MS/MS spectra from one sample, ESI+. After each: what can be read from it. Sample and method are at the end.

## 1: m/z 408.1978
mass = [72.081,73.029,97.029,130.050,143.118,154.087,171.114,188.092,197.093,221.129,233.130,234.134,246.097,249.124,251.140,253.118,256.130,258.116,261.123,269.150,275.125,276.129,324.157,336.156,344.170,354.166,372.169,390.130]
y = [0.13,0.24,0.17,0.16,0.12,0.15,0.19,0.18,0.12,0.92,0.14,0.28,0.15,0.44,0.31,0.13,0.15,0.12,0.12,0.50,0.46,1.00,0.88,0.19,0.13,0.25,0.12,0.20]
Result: Small ions: 171.114 C8H15N2O2+, 154.087 C8H12NO2+, 130.050 C5H8NO3+, 97.029 C5H5O2+, 73.029 C3H5O2+, 72.081 C4H10N+. Eluted at 3.8 min.

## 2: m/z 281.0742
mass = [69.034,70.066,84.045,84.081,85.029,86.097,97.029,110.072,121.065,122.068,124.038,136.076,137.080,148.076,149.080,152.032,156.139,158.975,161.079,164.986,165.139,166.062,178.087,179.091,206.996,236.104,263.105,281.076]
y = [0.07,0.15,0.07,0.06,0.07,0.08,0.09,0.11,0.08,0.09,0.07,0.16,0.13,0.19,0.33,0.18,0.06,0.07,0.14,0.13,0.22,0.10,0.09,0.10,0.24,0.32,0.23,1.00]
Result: Ion formula probably C10H14N2NaO6+. Another ion of the same compound would help confirm this. Eluted at 3.8 min.

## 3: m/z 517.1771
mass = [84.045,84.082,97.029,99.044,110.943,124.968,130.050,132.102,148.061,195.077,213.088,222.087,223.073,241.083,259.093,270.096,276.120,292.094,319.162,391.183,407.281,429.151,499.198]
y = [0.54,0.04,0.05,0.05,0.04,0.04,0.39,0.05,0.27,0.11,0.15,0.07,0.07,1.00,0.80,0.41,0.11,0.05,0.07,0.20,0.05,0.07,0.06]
annotation = ["C4H6NO+","C5H10N+","C5H5O2+","C5H7O2+","","","C5H8NO3+","C6H14NO2+","C5H10NO4+","C9H11N2O3+","C9H13N2O4+","","","C10H13N2O5+","C10H15N2O6+","","C10H18N3O6+","C13H14N3O5+","C12H23N4O6+ (C8H6O6 lost)","","","C18H25N2O10+ (C2H4N2O2 lost)",""]
Result: Ion formula probably C20H29N4O12+. Eluted at 3.8 min.

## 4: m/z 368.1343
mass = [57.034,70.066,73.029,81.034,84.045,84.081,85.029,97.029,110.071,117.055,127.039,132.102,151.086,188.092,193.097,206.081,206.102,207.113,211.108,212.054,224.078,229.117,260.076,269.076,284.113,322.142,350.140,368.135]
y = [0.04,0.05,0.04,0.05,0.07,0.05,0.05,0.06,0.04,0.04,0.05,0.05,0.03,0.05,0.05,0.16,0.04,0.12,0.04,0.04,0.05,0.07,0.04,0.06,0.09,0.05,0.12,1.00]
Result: Small ions: 117.055 C5H9O3+, 110.071 C5H8N3+, 97.029 C5H5O2+, 85.029 C4H5O2+, 84.081 C5H10N+, 84.045 C4H6NO+, 81.034 C5H5O+, 73.029 C3H5O2+, 70.066 C4H8N+, 57.034 C3H5O+. Often a marker: 110.071 (histidine immonium), 84.081 (lysine or pipecolate immonium), 84.045 (glutamate or glutamine fragment); isomers are possible. Eluted at 3.8 min.

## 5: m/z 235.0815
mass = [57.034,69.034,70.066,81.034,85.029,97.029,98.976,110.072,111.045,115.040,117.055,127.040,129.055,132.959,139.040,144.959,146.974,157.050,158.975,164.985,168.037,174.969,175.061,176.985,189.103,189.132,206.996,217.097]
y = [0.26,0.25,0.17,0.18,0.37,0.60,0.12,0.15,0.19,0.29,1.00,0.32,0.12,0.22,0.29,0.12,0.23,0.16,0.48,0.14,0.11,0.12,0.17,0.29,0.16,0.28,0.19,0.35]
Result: Losses from the precursor: C2H4O2 to 175.061. Small ions: 129.055 C6H9O3+, 127.040 C6H7O3+, 117.055 C5H9O3+, 115.040 C5H7O3+, 111.045 C6H7O2+, 97.029 C5H5O2+, 85.029 C4H5O2+, 81.034 C5H5O+, 70.066 C4H8N+, 69.034 C4H5O+, 57.034 C3H5O+. Often a marker: 70.066 (proline immonium); isomers are possible. Eluted at 3.8 min.

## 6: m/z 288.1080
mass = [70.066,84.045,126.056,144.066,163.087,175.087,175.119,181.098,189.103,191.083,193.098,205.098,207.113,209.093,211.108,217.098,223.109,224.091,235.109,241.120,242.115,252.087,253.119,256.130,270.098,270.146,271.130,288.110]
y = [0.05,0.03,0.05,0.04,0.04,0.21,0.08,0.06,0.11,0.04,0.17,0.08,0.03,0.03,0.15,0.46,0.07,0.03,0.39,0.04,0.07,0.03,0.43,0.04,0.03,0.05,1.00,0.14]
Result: Ion formula probably C12H18NO7+. Another ion of the same compound would help confirm this. Some main peaks are unassigned, so the spectrum may be mixed. Eluted at 3.8 min.

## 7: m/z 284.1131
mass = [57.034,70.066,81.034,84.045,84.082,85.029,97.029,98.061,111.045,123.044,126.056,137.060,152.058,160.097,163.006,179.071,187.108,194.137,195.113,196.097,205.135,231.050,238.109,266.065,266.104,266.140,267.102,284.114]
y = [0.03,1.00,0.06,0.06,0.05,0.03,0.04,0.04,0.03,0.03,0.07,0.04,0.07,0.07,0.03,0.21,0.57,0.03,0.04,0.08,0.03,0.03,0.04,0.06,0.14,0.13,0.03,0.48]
annotation = ["","C4H8N+","C5H5O+","C4H6NO+","C5H10N+","","C5H5O2+ (C8H13NO4 lost)","C5H8NO+ (C8H10O5 lost)","","","C6H8NO2+ (C7H10O4 lost)","","","C7H14NO3+ (C6H4O3 lost)","","C10H11O3+ (C3H7NO3 lost)","","","","C10H14NO3+ (C3H4O3 lost)","","","","","C13H16NO5+ (H2O lost)","","","C13H18NO6+ precursor"]
Result: Ion formula probably C13H18NO6+. Eluted at 3.8 min.

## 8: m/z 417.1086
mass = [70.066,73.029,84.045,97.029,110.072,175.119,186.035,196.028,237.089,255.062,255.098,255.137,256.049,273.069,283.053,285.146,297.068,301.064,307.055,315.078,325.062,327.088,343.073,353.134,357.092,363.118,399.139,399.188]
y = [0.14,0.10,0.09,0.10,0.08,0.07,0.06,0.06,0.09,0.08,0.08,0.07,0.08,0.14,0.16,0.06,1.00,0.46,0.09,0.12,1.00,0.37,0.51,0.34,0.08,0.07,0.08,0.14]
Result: Small ions: 110.072 C5H8N3+, 97.029 C5H5O2+, 84.045 C4H6NO+, 73.029 C3H5O2+, 70.066 C4H8N+. Eluted at 3.8 min.

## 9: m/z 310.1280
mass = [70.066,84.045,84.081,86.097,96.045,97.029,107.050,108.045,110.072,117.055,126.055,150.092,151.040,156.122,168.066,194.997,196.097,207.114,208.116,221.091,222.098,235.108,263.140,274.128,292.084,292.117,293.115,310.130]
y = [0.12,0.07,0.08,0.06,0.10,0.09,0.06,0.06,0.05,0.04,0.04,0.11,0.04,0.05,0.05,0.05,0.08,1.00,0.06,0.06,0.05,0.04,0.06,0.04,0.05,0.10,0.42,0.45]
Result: Small ions: 110.072 C5H8N3+, 108.045 C6H6NO+, 107.050 C7H7O+, 97.029 C5H5O2+, 96.045 C5H6NO+, 86.097 C5H12N+, 84.081 C5H10N+, 84.045 C4H6NO+. Eluted at 3.8 min.

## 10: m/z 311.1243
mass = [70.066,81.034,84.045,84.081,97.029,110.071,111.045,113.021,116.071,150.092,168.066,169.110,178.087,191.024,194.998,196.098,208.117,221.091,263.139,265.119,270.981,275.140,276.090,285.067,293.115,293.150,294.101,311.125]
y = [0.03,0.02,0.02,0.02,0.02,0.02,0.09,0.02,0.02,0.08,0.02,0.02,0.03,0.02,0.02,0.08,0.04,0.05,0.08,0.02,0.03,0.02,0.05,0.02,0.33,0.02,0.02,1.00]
annotation = ["C4H8N+","C5H5O+","C4H6NO+","C5H10N+","C5H5O2+","","C6H7O2+","","C5H10NO2+ (C9H9NO4 lost)","C9H12NO+ (C5H7NO5 lost)","C8H10NO3+ (C6H9NO3 lost)","","C10H12NO2+ (C4H7NO4 lost)","","","C10H14NO3+ (C4H5NO3 lost)","","","","C13H17N2O4+ (CH2O2 lost)","","","","","C14H17N2O5+ (H2O lost)","","","C14H19N2O6+ precursor"]
Result: Composition C14H19N2O6+; not identified further. A better scan would help confirm this. Eluted at 3.8 min.

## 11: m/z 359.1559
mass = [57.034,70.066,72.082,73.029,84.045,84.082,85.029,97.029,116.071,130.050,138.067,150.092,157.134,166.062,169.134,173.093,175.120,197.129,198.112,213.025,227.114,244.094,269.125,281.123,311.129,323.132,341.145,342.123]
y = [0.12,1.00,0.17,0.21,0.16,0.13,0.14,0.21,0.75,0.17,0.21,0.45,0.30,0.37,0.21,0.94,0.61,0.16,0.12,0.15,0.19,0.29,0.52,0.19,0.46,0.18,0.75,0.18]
annotation = ["C3H5O+","C4H8N+","C4H10N+","C3H5O2+","C4H6NO+","C5H10N+","C4H5O2+","C5H5O2+","C5H10NO2+","C5H8NO3+","C6H8N3O+","C9H12NO+","C8H17N2O+","C7H8N3O2+ (C7H15NO5 lost)","C9H17N2O+ (C5H6N2O6 lost)","C7H13N2O3+ (C7H10N2O4 lost)","C6H15N4O2+ (C8H8O5 lost)","C10H17N2O2+ (C4H6N2O5 lost)","C8H14N4O2+•","","C8H19O7+ (C6H4N4 lost)","C9H14N3O5+ (C5H9NO2 lost)","","","","","",""]
Result: Ion formula probably C14H23N4O7+. The call may need more than this one scan. Eluted at 3.8 min.
Chance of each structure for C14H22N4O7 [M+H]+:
  Pro-Glu-Asn, NC(=O)CC(NC(=O)C(CCC(=O)O)NC(=O)C1CCCN1)C(=O)O 0.38
  other 0.62

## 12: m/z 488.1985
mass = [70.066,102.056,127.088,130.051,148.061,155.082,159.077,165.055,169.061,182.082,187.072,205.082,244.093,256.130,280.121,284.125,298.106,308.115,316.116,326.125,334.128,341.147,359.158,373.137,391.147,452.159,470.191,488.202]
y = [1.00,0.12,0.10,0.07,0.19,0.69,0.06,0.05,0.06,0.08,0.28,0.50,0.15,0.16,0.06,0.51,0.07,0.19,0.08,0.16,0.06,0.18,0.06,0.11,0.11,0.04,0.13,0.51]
annotation = ["C4H8N+","C4H8NO2+","C6H11N2O+","C5H8NO3+","C5H10NO4+","C7H11N2O2+","C6H11N2O3+","C9H9O3+","C7H9N2O3+","C9H12NO3+","C7H11N2O4+","C7H13N2O5+","C9H14N3O5+","C11H18N3O4+","","C12H18N3O5+","C12H16N3O6+ (C7H14N2O4 lost)","","C12H18N3O7+ (C7H12N2O3 lost)","C15H20NO7+ (C4H10N4O3 lost)","","","C14H23N4O7+ (C5H7NO3 lost)","C14H21N4O8+ (C5H9NO2 lost)","C14H23N4O9+ (C5H7NO lost)","","C19H28N5O9+ (H2O lost)","C19H30N5O10+ precursor"]
Result: Ion formula probably C19H30N5O10+. Eluted at 3.8 min.

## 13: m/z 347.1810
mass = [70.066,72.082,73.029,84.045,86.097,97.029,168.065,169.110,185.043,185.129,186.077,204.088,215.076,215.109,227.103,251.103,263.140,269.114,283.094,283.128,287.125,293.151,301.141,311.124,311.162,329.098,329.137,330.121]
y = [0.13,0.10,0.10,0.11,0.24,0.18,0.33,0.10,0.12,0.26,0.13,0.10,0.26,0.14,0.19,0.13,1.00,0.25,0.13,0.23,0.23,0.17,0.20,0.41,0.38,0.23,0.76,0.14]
annotation = ["C4H8N+","C4H10N+","C3H5O2+","C4H6NO+","C5H12N+","C5H5O2+","C8H10NO3+ (C7H17NO4 lost)","","","C9H17N2O2+ (C6H10O5 lost)","C8H12NO4+ (C7H15NO3 lost)","C8H14NO5+ (C7H13NO2 lost)","","","C10H15N2O4+ (C5H12O3 lost)","C12H15N2O4+ (C3H12O3 lost)","C14H19N2O3+ (CH8O4 lost)","C12H17N2O5+ (C3H10O2 lost)","","","C12H19N2O6+ (C3H8O lost)","C15H21N2O4+ (3 H2O lost)","C13H21N2O6+ (C2H6O lost)","","C15H23N2O5+ (2 H2O lost)","","",""]
Result: Ion formula probably C15H27N2O7+. Eluted at 3.8 min.

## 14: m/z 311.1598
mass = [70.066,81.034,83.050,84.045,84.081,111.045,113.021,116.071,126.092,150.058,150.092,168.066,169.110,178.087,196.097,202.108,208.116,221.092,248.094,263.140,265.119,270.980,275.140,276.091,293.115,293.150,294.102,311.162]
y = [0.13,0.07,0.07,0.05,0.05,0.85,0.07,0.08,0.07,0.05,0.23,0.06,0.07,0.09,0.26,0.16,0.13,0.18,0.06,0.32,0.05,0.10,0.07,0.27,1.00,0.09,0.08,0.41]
annotation = ["C4H8N+","C5H5O+","C5H7O+","C4H6NO+","C5H10N+","C6H7O2+","","C5H10NO2+ (C10H13NO3 lost)","C7H12NO+ (C8H11NO4 lost)","","C9H12NO+ (C6H11NO4 lost)","C8H10NO3+ (C7H13NO2 lost)","","C10H12NO2+ (C5H11NO3 lost)","C10H14NO3+ (C5H9NO2 lost)","C9H16NO4+ (C6H7NO lost)","","","","C14H19N2O3+ (CH4O2 lost)","C13H17N2O4+ (C2H6O lost)","","C15H19N2O3+ (2 H2O lost)","","","C15H21N2O4+ (H2O lost)","","C15H23N2O5+ precursor"]
Result: Ion formula probably C15H23N2O5+. The call may need more than this one scan. Eluted at 3.8 min.

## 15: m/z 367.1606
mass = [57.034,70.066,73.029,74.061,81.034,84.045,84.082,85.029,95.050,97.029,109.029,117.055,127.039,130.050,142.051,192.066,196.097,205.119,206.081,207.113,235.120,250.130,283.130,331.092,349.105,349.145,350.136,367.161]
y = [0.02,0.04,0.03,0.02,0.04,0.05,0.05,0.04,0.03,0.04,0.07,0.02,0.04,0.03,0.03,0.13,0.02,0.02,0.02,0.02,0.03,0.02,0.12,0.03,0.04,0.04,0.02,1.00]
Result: Candidate ion formulas, none certain: C16H23N4O6+ (score 0.39, explains 86%). Losses from the precursor: NH3 to 350.136, C5H8O4 to 235.120. Small ions: 142.051 C6H8NO3+, 130.050 C5H8NO3+, 127.039 C6H7O3+, 117.055 C5H9O3+, 109.029 C6H5O2+, 97.029 C5H5O2+, 95.050 C6H7O+, 85.029 C4H5O2+, 84.082 C5H10N+, 84.045 C4H6NO+, 81.034 C5H5O+, 74.061 C3H8NO+, 73.029 C3H5O2+, 70.066 C4H8N+, 57.034 C3H5O+. Often a marker: 84.082 (lysine or pipecolate immonium), 84.045 (glutamate or glutamine fragment), 70.066 (proline immonium); isomers are possible. Eluted at 3.8 min.

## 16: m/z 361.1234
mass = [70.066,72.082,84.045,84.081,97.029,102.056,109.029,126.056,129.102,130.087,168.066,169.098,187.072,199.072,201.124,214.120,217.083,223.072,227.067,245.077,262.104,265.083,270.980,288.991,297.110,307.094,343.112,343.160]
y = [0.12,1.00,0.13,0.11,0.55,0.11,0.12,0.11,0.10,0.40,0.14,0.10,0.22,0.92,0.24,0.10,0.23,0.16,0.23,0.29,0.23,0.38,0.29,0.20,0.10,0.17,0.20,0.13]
annotation = ["C4H8N+","C4H10N+","C4H6NO+","C5H10N+","C5H5O2+","C4H8NO2+","C6H5O2+","C6H8NO2+","C6H13N2O+","C6H12NO2+","C8H10NO3+ (C6H11NO6 lost)","C8H13N2O2+ (C6H8O7 lost)","C7H11N2O4+ (C7H10O5 lost)","C8H11N2O4+ (C6H10O5 lost)","C9H17N2O3+ (C5H4O6 lost)","","C8H13N2O5+ (C6H8O4 lost)","C10H11N2O4+ (C4H10O5 lost)","C9H11N2O5+ (C5H10O4 lost)","C9H13N2O6+ (C5H8O3 lost)","","C12H13N2O5+ (C2H8O4 lost)","","","C13H17N2O6+ (CH2O2 + H2O lost)","C14H15N2O6+ (3 H2O lost)","",""]
Result: Ion C14H21N2O9+, likely [M+H]+ of C14H20N2O9; structure open. Eluted at 3.8 min.

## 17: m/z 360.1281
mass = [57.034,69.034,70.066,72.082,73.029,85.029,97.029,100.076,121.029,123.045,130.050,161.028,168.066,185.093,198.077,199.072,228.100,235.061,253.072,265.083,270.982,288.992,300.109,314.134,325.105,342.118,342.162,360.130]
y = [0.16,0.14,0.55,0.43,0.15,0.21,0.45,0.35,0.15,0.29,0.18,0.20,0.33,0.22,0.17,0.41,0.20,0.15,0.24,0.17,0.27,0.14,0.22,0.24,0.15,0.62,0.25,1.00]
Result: Losses from the precursor: H2O to 342.118, C2H4O2 to 300.109, C6H10O5 to 198.077. Small ions: 168.066 C8H10NO3+, 130.050 C5H8NO3+, 123.045 C7H7O2+, 100.076 C5H10NO+, 97.029 C5H5O2+, 85.029 C4H5O2+, 73.029 C3H5O2+, 72.082 C4H10N+, 70.066 C4H8N+, 69.034 C4H5O+, 57.034 C3H5O+. Often a marker: 70.066 (proline immonium); isomers are possible. Eluted at 3.8 min.

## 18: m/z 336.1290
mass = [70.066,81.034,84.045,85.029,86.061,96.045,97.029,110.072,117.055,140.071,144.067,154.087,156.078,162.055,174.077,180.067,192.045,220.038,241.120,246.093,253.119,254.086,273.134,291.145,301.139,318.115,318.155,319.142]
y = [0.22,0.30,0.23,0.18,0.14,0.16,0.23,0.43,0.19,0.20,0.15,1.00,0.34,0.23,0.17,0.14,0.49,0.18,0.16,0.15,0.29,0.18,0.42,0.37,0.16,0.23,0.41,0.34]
annotation = ["C4H8N+","C5H5O+","C4H6NO+","C4H5O2+","C4H8NO+","C5H6NO+","C5H5O2+","","C5H9O3+","C7H10NO2+ (C6H12O7 lost)","C6H10NO3+ (C7H12O6 lost)","C8H12NO2+ (C5H10O7 lost)","","C9H8NO2+ (C4H14O7 lost)","C7H12NO4+ (C6H10O5 lost)","C9H10NO3+ (C4H12O6 lost)","","C11H8O5+•","","","","","","","","","",""]
Result: Ion formula probably C13H22NO9+. May be an in-source fragment. Eluted at 3.8 min.

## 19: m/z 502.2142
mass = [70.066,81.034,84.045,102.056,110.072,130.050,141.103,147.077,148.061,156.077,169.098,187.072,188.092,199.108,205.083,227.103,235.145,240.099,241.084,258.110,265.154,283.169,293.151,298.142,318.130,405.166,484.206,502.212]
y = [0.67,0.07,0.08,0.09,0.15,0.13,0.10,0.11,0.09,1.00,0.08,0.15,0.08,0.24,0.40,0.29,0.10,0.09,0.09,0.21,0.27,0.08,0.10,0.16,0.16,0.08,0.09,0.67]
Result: Candidate ion formulas, none certain: C20H32N5O10+ (score 0.31, explains 100%). Small ions: 169.098 C8H13N2O2+, 156.077 C6H10N3O2+, 147.077 C5H11N2O3+, 141.103 C7H13N2O+, 130.050 C5H8NO3+, 110.072 C5H8N3+, 102.056 C4H8NO2+, 84.045 C4H6NO+, 81.034 C5H5O+, 70.066 C4H8N+. Often a marker: 70.066 (proline immonium); isomers are possible. Eluted at 3.8 min.

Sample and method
Source given for the study: cereal vinegar sediment (food)
Instrument: Q Exactive HF-X
Preparation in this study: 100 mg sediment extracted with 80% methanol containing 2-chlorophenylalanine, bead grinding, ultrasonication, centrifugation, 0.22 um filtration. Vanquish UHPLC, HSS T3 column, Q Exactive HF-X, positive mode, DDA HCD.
This injection: extract: 80% methanol; method: positive mode, HSS T3, Q Exactive HF-X; material: cereal vinegar sediment
Data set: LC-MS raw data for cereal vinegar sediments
